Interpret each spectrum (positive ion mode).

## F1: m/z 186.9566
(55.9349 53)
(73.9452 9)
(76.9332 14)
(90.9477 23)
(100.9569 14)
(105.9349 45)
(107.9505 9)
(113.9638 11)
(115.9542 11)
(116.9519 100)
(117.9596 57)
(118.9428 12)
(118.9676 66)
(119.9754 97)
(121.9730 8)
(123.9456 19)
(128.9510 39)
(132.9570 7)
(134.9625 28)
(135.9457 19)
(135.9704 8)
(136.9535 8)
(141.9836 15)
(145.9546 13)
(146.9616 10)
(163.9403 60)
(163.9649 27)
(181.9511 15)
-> Likely inorganic or metal-containing ion. (p = 0.80). Retention time: 8.8 min.

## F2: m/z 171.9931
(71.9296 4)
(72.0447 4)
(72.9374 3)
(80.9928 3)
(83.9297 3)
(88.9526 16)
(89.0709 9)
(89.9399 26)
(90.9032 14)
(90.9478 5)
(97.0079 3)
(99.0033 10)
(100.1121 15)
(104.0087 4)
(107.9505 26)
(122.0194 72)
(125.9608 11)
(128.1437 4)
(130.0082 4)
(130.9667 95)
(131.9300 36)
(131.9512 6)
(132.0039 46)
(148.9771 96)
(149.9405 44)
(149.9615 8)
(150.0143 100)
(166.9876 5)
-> Likely inorganic or metal-containing ion. (p = 0.80). Retention time: 8.8 min.

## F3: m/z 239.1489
(73.0286 37) <C3H5O2+>
(80.9481 7)
(84.9597 9)
(89.0597 100) <C4H9O2+>
(90.9766 40)
(95.0853 6) <C7H11+>
(100.9993 5)
(126.9719 5)
(130.0299 7)
(133.0863 46) <C6H13O3+>
(157.9741 6)
(163.9211 6)
(174.9758 10)
(176.9722 8)
(179.8622 6)
(192.9124 11)
(195.1235 19) <C8H19O5+ (loss of C2H4O)>
(198.0032 5)
(202.8740 6)
(234.9613 11)
(235.0052 7)
-> Likely pentaethylene glycol, OCCOCCOCCOCCOCCO (C10H22O6, [M+H]+). A better scan would help confirm this. (p = 0.84). Retention time: 8.8 min.
Chance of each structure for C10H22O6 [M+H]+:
pentaethylene glycol, OCCOCCOCCOCCOCCO (0.84)
none of these (0.16)

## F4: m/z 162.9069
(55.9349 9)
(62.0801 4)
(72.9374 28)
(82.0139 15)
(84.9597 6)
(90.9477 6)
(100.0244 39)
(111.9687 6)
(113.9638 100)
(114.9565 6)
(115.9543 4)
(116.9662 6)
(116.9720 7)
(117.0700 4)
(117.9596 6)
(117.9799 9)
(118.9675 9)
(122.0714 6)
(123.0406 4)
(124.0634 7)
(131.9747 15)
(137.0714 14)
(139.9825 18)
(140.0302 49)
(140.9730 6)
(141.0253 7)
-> Likely inorganic or metal-containing ion. (p = 0.80). Retention time: 8.9 min.

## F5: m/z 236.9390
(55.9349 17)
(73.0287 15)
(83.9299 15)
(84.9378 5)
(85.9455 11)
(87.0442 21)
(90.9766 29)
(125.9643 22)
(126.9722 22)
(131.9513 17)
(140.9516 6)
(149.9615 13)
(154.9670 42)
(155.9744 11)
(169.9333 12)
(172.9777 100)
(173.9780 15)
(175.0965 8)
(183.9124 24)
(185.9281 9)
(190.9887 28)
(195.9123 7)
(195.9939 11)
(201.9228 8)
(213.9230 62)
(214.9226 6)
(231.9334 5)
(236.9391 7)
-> Likely inorganic or metal-containing ion. (p = 0.80). Retention time: 8.9 min.

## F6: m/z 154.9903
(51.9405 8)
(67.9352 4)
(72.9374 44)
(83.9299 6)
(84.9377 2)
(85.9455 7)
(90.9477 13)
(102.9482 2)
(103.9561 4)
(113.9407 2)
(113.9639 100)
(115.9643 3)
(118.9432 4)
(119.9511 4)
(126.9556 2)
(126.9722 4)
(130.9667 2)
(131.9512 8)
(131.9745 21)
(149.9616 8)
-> Likely inorganic or metal-containing ion. (p = 0.80). Retention time: 8.9 min.

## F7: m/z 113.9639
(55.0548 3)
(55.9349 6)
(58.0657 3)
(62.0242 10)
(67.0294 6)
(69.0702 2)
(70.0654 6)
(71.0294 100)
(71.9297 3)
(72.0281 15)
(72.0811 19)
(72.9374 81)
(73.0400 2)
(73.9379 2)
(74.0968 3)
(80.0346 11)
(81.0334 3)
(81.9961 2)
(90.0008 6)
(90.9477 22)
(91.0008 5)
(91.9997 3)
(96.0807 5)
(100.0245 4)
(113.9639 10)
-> No confident formula. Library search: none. Retention time: 8.9 min.

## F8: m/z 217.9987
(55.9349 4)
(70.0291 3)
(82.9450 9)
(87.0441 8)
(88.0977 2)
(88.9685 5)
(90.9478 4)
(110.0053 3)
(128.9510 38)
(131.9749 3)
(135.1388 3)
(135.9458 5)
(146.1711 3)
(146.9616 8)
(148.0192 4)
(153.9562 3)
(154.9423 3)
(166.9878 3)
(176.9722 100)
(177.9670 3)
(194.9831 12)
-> Likely inorganic or metal-containing ion. (p = 0.80). Retention time: 8.9 min.

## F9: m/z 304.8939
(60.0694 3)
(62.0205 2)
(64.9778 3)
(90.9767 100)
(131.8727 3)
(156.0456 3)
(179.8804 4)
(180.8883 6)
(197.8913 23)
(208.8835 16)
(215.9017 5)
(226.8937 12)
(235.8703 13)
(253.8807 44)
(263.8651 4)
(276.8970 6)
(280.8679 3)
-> Likely inorganic or metal-containing ion. (p = 0.80). Retention time: 9.0 min.

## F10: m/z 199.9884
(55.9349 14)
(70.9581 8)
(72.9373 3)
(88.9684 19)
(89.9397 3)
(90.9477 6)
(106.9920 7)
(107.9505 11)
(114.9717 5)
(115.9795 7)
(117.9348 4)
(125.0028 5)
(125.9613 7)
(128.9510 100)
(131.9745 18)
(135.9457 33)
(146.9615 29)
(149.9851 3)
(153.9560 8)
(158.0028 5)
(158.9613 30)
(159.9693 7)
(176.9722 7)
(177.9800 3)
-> Likely inorganic or metal-containing ion. (p = 0.80). Retention time: 9.0 min.

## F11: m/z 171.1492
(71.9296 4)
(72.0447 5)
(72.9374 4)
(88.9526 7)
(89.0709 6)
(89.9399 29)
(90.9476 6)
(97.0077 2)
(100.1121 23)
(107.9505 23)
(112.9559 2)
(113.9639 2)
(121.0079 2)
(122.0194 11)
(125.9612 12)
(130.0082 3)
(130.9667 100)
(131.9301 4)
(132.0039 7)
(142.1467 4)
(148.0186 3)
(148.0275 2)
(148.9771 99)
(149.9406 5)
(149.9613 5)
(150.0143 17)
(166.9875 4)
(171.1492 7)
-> Ion formula probably C9H19N2O+. Much of the strong signal is not assigned to this ion. Retention time: 9.0 min.

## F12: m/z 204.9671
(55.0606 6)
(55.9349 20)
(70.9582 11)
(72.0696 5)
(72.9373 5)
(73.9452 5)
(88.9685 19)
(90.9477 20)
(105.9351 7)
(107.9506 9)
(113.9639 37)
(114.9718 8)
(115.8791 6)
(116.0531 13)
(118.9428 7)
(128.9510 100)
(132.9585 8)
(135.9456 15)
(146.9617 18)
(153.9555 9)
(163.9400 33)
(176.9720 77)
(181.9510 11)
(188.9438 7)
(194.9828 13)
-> Likely inorganic or metal-containing ion. (p = 0.80). Retention time: 9.0 min.

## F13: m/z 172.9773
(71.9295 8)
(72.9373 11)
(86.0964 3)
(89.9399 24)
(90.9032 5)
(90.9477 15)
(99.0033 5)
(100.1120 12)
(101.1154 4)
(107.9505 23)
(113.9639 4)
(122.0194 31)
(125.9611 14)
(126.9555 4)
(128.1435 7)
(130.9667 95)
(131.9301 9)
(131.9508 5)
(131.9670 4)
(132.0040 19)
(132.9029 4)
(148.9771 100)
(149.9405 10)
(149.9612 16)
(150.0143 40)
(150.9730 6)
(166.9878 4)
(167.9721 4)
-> Likely inorganic or metal-containing ion. (p = 0.80). Retention time: 9.1 min.

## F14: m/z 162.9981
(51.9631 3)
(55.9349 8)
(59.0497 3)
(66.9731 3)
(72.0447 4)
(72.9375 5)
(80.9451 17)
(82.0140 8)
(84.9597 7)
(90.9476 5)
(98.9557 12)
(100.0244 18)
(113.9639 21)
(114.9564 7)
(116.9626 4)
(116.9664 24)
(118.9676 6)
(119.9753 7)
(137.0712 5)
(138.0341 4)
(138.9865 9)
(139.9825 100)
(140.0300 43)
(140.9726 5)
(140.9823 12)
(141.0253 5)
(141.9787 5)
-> Likely inorganic or metal-containing ion. (p = 0.80). Retention time: 9.1 min.

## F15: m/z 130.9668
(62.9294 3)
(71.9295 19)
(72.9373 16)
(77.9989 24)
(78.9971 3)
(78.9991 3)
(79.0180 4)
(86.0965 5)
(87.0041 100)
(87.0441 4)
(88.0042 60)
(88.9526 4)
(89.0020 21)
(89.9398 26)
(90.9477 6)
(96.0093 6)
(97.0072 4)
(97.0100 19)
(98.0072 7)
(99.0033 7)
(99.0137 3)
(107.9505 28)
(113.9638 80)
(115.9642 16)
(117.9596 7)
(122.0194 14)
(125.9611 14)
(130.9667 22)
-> Likely iron adduct ion: FeC2H5NO2+. A better scan would help confirm this. (p = 0.95). Retention time: 9.1 min.

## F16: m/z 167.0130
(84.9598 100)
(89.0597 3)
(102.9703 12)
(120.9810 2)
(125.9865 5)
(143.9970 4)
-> Likely inorganic or metal-containing ion. (p = 0.80). Retention time: 9.1 min.

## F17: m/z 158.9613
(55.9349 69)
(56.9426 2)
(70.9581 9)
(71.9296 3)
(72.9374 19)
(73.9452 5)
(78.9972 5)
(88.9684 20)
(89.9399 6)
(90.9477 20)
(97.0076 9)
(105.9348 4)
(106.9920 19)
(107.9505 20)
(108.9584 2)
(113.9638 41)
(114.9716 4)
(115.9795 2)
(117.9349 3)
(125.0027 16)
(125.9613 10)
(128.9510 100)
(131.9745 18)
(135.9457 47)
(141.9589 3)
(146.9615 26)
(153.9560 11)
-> Likely inorganic or metal-containing ion. (p = 0.80). Retention time: 9.1 min.

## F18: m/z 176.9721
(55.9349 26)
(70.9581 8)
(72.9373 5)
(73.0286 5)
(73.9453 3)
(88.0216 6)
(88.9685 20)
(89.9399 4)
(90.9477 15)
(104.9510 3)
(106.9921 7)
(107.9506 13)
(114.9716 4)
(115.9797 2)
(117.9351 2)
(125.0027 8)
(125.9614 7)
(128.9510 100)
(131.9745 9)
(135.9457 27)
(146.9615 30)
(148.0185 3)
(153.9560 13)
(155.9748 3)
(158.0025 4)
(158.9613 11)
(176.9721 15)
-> Likely inorganic or metal-containing ion. (p = 0.80). Retention time: 9.2 min.

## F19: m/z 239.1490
(65.9117 5)
(73.0251 4)
(73.0286 24) <C3H5O2+>
(89.0597 100) <C4H9O2+>
(91.8872 6)
(119.0639 5)
(133.0860 36) <C6H13O3+>
(158.0184 5)
(195.1232 16) <C8H19O5+ (loss of C2H4O)>
(203.0372 6)
(215.9117 6)
(239.1494 9) <precursor>
-> Likely pentaethylene glycol, OCCOCCOCCOCCOCCO or a close isomer (C10H22O6, [M+H]+). Class: Organooxygen compounds. (p = 0.87). Retention time: 9.2 min.
Chance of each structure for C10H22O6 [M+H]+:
pentaethylene glycol, OCCOCCOCCOCCOCCO (0.43)
none of these (0.57)

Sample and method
Mass spectrometer: Q Exactive
Study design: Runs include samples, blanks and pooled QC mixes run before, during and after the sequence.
Project: Laboratory UC Berkeley Metabolomics
